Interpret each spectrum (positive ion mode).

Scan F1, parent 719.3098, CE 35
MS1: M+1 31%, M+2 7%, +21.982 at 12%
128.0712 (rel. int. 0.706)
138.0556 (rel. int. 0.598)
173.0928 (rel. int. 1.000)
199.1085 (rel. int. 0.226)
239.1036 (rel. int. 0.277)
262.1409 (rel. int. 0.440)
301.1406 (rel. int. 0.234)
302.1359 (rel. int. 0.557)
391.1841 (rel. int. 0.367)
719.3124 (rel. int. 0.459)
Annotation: Ion C29H47N6O15+, likely [M+H]+ of C29H46N6O15; structure open. Class: Carboxylic acids and derivatives. (p = 0.83). RT = 5.2 min.
Possible structures (probability): CC(=O)NC1C(O)OC(CO)C(O)C1OC(C)C(=O)NC(C)C(=O)NC(CCC(=O)NC(CCCC(N)C(=O)O)C(=O)NC(C)C(=O)O)C(=O)O as [M+H-H2O]+, p=6%; CC(=O)NC1C2OCC(O2)C(O)C1OC(C)C(=O)NC(C)C(=O)NC(CCC(=O)NC(CCCC(N)C(=O)O)C(=O)NC(C)C(=O)O)C(=O)O as [M+H]+ (in silico), p=6%; CC(=O)NC1C2OCC(O2)C(O)C1OC(C)C(=O)NC(C)C(=O)NC(CCC(=O)O)C(=O)NC(CCCC(N)C(=O)O)C(=O)NC(C)C(=O)O as [M+H]+, p=3%; none of these, p=85%
Peak formulas, by exact mass: 719.3124 C29H47N6O15+ (precursor); 302.1359 C12H20N3O6+; 301.1406 C13H21N2O6+; 262.1409 C10H20N3O5+; 239.1036 C11H15N2O4+; 199.1085 C9H15N2O3+; 173.0928 C7H13N2O3+; 138.0556 C7H8NO2+; 128.0712 C6H10NO2+

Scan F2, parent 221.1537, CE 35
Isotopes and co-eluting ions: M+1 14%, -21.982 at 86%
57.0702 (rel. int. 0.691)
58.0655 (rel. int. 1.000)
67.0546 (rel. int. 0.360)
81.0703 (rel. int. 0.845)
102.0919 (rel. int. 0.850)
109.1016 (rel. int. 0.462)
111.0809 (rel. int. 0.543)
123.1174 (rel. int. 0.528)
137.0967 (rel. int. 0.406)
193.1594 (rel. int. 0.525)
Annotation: Possibly a dimer of the ion at 111.0809. Mass differences fit CO to 193.1594. By mass alone: 137.0967 C9H13O+, 123.1174 C9H15+, 111.0809 C7H11O+, 109.1016 C8H13+, 81.0703 C6H9+, 67.0546 C5H7+, 58.0655 C3H8N+, 57.0702 C4H9+. RT = 5.3 min

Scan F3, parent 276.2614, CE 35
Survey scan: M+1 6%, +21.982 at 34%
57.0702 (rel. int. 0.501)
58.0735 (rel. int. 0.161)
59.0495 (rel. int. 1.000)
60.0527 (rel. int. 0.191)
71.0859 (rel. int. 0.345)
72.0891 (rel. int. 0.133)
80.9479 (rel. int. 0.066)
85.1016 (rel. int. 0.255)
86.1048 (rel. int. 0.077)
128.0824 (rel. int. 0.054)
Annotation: Ion C16H35O3+, likely [M+H]+ of C16H34O3; structure open. The selected precursor is its M+1 isotope peak. (p = 0.92). RT = 5.1 min

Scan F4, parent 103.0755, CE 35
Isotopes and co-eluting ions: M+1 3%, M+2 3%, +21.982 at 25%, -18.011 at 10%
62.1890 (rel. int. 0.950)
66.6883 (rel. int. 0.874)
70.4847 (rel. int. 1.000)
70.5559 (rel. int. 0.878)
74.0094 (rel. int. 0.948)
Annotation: Ion formula probably C5H11O2+. A better scan would help confirm this. Much of the strong signal is not assigned to this ion. RT = 5.4 min

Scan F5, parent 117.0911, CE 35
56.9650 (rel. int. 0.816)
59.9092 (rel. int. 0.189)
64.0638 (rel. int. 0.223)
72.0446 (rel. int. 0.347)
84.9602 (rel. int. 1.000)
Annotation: Ion C6H13O2+, likely [M+H]+ of C6H12O2; structure open. Much of the strong signal is not assigned to this ion. The spectrum may be mixed. RT = 5.1 min

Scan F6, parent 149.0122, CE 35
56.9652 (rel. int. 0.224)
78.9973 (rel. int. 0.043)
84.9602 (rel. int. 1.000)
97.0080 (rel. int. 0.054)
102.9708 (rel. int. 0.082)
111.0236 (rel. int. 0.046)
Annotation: Likely calcium adduct ion: CaC3H9O4+. (p = 0.96) The spectrum may be mixed. RT = 5.0 min

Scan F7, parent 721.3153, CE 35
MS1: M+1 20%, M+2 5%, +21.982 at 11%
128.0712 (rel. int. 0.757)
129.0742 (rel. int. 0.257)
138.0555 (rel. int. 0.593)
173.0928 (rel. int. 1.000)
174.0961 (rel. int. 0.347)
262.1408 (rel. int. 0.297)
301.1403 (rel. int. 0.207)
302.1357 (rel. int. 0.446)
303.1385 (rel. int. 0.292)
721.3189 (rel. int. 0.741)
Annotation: By mass alone: 173.0928 C7H13N2O3+, 138.0555 C7H8NO2+, 128.0712 C6H10NO2+. Ranked ion formulas (unconfirmed): C27H53N4O16S+, score 0.30. RT = 5.2 min

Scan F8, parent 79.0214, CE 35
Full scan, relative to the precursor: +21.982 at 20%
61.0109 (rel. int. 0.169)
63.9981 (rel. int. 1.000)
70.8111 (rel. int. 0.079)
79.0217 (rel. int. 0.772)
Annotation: Dimethyl sulfoxide, C[S+](C)[O-]; C2H6OS, [M+H]+. No standard was run. (p = 0.90). RT = 5.2 min.
Possible structures for C2H6OS [M+H]+ (probability): Dimethyl sulfoxide, C[S+](C)[O-], p=90%; none of these, p=10%
Peak formulas, by exact mass: 79.0217 C2H7OS+ (precursor); 61.0109 C2H5S+ (loss of H2O)

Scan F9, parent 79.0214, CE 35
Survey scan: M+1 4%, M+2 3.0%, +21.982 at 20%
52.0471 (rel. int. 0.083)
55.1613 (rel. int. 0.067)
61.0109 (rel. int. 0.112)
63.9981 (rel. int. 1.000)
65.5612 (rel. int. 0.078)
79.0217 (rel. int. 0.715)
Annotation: Likely Dimethyl sulfoxide, C[S+](C)[O-] or a close isomer (C2H6OS, [M+H]+). Class: Sulfoxides. (p = 0.80). RT = 5.1 min.
Possible structures for C2H6OS [M+H]+ (probability): Dimethyl sulfoxide, C[S+](C)[O-], p=40%; 2-Mercaptoethanol, OCCS, p=13%; none of these, p=47%
Peak formulas, by exact mass: 79.0217 C2H7OS+ (precursor); 61.0109 C2H5S+ (loss of H2O)

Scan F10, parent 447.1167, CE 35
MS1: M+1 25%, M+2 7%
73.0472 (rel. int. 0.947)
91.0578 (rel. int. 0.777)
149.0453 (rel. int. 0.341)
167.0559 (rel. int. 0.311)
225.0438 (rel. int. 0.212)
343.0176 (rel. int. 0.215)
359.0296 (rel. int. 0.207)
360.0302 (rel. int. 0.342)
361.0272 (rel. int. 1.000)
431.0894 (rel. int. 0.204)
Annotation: By mass alone: 149.0453 C5H9O5+. RT = 5.1 min

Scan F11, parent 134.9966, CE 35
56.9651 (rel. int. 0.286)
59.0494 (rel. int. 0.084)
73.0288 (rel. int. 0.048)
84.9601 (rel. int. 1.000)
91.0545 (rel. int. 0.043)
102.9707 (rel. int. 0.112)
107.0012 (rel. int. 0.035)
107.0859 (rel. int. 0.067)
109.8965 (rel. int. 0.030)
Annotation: Likely calcium adduct ion: CaC2H7O4+. (p = 0.78) The spectrum may be mixed. RT = 5.1 min

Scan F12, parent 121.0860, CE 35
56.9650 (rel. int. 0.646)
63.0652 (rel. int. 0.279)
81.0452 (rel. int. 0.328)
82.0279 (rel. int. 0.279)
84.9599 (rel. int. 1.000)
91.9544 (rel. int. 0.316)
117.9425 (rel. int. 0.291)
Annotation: Ion formula probably C5H13O3+. Much of the strong signal is not assigned to this ion. The spectrum may be mixed. RT = 5.1 min

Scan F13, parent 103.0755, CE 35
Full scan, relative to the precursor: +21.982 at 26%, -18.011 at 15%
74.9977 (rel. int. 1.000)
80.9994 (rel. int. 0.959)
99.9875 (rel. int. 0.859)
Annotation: Ion C5H11O2+, likely [M+H]+ of C5H10O2; structure open. Much of the strong signal is not assigned to this ion. RT = 5.1 min

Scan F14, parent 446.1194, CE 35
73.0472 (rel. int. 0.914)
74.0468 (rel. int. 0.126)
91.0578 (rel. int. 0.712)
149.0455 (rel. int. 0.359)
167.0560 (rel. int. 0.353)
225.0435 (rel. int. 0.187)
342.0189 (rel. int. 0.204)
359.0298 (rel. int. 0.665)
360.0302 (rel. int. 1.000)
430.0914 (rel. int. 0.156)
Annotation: Likely siloxane background ion. (p = 0.95). RT = 5.3 min

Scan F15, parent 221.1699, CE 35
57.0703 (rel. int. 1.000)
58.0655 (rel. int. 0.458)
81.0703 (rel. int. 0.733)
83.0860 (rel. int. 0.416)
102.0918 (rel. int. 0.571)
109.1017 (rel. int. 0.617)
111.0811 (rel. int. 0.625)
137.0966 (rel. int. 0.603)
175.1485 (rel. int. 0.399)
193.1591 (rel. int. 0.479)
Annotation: Likely multiply charged ion. Another ion of the same compound would help confirm this. (p = 0.90) The spectrum may be mixed. RT = 5.4 min

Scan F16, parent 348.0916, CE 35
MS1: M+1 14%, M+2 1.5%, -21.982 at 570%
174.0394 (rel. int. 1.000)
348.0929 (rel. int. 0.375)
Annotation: Ion formula probably C12H15N5NaO6+. Another ion of the same compound would help confirm this. (p = 0.85). RT = 5.1 min.
Peak formulas, by exact mass: 348.0929 C12H15N5NaO6+ (precursor); 174.0394 C5H5N5NaO+

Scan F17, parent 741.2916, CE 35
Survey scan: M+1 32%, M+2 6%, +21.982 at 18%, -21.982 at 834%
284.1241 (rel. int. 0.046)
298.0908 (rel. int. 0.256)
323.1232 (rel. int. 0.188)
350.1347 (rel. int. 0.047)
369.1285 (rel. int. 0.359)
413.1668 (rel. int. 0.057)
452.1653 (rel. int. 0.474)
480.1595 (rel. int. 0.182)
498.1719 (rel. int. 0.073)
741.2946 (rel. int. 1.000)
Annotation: Ion C29H46N6NaO15+, likely [M+Na]+ of C29H46N6O15; structure open. Class: Carboxylic acids and derivatives. Another ion of the same compound would help confirm this. (p = 0.77). RT = 5.2 min.
Peak formulas, by exact mass: 741.2946 C29H46N6NaO15+ (precursor); 498.1719 C19H29N3NaO11+; 298.0908 C11H17NNaO7+

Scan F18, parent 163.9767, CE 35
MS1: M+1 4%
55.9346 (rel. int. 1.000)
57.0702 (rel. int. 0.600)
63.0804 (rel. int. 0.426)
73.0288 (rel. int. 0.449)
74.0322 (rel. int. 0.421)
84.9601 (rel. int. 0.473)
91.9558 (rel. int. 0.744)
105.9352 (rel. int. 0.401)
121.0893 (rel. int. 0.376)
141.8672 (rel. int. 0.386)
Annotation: Likely iron adduct ion: FeC3H8O4+. (p = 0.85). RT = 5.1 min

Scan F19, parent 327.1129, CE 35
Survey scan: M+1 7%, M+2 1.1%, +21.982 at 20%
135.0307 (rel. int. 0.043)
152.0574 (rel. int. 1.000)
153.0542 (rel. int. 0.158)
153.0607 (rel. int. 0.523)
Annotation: Ion formula probably C12H16N5O6+. The selected precursor is its M+1 isotope peak. (p = 0.85). RT = 5.1 min

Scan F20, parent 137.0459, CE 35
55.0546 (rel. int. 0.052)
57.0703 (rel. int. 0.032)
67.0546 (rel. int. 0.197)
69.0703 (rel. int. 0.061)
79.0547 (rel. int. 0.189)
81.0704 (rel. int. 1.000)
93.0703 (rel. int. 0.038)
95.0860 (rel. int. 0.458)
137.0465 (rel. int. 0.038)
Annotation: Ion C5H5N4O+, likely [M+H]+ of C5H4N4O; structure open. Much of the strong signal is not assigned to this ion. The spectrum may be mixed. RT = 5.2 min

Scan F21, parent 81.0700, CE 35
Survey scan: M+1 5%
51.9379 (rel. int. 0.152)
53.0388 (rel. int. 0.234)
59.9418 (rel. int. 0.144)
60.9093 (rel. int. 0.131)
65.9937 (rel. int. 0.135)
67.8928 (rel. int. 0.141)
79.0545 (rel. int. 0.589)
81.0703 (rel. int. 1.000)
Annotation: Ion formula C6H9+; adduct and structure open. A better scan would help confirm this. RT = 5.2 min

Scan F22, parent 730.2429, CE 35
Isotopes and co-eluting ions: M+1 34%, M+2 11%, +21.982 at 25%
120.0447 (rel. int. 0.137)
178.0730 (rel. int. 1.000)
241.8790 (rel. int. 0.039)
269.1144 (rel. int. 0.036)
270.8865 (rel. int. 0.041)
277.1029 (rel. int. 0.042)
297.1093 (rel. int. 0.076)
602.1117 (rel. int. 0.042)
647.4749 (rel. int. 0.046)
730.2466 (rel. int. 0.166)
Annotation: Ion C30H36N9O13+, likely [M+H]+ of C30H35N9O13; structure open. Class: Carboxylic acids and derivatives. (p = 0.73). RT = 5.3 min.
Peak formulas, by exact mass: 730.2466 C30H36N9O13+ (precursor); 297.1093 C13H17N2O6+; 277.1029 C22H13+; 178.0730 C7H8N5O+; 120.0447 C7H6NO+

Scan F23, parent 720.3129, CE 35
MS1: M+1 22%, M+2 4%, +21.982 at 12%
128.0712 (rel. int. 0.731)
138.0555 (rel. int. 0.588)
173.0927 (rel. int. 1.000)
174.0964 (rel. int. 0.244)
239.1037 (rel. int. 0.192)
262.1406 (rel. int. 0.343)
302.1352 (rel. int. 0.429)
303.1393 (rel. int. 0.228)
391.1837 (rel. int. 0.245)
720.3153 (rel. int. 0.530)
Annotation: Ion C29H47N6O15+, likely [M+H]+ of C29H46N6O15; structure open. Class: Carboxylic acids and derivatives. The selected precursor is its M+1 isotope peak. (p = 0.77). RT = 5.2 min

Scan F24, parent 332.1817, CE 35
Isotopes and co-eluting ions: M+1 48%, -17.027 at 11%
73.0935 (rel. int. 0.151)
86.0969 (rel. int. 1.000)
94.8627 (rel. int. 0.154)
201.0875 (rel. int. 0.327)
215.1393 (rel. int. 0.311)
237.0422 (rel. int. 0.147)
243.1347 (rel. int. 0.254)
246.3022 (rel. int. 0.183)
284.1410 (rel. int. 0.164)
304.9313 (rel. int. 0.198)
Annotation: By mass alone: 86.0969 C5H12N+. RT = 5.1 min

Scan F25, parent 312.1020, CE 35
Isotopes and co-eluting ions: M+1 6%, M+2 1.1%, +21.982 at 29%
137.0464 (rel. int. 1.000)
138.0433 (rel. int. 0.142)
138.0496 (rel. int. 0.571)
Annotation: Ion C12H15N4O6+, likely [M+H]+ of C12H14N4O6; structure open. Class: Purine nucleosides. The selected precursor is its M+1 isotope peak. (p = 0.93). RT = 5.2 min

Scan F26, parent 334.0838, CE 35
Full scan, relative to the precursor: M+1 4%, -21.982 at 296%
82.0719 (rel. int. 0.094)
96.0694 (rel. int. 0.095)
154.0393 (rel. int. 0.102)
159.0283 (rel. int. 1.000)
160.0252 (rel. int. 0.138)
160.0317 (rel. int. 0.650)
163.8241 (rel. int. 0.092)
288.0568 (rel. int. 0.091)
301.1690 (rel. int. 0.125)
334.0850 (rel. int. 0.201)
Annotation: Ion formula C12H14N4NaO6+; adduct and structure open. The selected precursor is its M+1 isotope peak. (p = 0.95). RT = 5.2 min

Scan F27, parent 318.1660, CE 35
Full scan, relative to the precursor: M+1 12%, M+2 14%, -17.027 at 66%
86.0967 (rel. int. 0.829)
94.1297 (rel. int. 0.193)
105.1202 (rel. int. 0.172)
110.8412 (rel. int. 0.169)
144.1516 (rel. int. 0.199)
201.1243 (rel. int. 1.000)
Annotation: Ion formula probably C13H24N3O6+. (p = 0.59). RT = 5.1 min.
Possible structures for C13H23N3O6 [M+H]+ (probability): Leu-Asp-Ala, CC(C)CC(N)C(=O)NC(CC(=O)O)C(=O)NC(C)C(=O)O, p=39%; Ile-Asp-Ala, CCC(C)C(N)C(=O)NC(CC(=O)O)C(=O)NC(C)C(=O)O, p=6%; none of these, p=55%
Peak formulas, by exact mass: 201.1243 C9H17N2O3+; 86.0967 C5H12N+

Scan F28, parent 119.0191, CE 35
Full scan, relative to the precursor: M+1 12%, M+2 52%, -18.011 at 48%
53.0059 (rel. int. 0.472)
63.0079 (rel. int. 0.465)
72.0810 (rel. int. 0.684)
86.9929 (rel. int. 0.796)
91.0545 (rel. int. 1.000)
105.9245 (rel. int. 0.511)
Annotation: Likely magnesium adduct ion: MgC2H7O4+. A better scan would help confirm this. (p = 0.73). RT = 5.1 min

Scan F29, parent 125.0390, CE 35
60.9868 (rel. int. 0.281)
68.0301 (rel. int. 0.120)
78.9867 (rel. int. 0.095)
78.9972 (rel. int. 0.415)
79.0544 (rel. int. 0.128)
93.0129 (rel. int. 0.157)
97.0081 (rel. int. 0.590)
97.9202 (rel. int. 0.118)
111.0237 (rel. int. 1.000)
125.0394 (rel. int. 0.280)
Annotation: Likely aluminium adduct ion: AlC2H10O4+. (p = 0.86). RT = 5.1 min

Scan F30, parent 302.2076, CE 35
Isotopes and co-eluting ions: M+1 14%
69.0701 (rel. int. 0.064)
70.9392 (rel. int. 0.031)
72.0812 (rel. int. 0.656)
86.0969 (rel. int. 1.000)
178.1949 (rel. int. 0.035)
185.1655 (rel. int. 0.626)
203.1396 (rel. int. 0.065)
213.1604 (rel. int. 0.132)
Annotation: [M+H]+ of C14H27N3O4; a weak lead is Ile-Val-Ala, CCC(C)C(N)C(=O)NC(C(=O)NC(C)C(=O)O)C(C)C or something close to it. Class: Polypeptides. (p = 0.51). RT = 5.3 min.
Possible structures for C14H27N3O4 [M+H]+ (probability): Ile-Val-Ala, CCC(C)C(N)C(=O)NC(C(=O)NC(C)C(=O)O)C(C)C, p=24%; Val-Ile-Ala, CCC(C)C(NC(=O)C(N)C(C)C)C(=O)NC(C)C(=O)O, p=4%; Leu-Val-Ala, CC(C)CC(N)C(=O)NC(C(=O)NC(C)C(=O)O)C(C)C, p=3%; none of these, p=69%
Peak formulas, by exact mass: 213.1604 C11H21N2O2+ (loss of C3H7NO2); 203.1396 C9H19N2O3+ (loss of C5H9NO); 185.1655 C10H21N2O+; 86.0969 C5H12N+; 72.0812 C4H10N+; 69.0701 C5H9+

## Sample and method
Species: Vibrio cholerae
Acquired on: Thermo Fusion Orbitrap
Study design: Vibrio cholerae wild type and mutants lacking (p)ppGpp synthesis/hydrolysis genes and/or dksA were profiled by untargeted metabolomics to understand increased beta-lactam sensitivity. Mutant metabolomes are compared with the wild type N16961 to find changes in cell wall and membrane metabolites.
Method: rp pos
Strain: N16961 background
Material: bacterial cells
Sample: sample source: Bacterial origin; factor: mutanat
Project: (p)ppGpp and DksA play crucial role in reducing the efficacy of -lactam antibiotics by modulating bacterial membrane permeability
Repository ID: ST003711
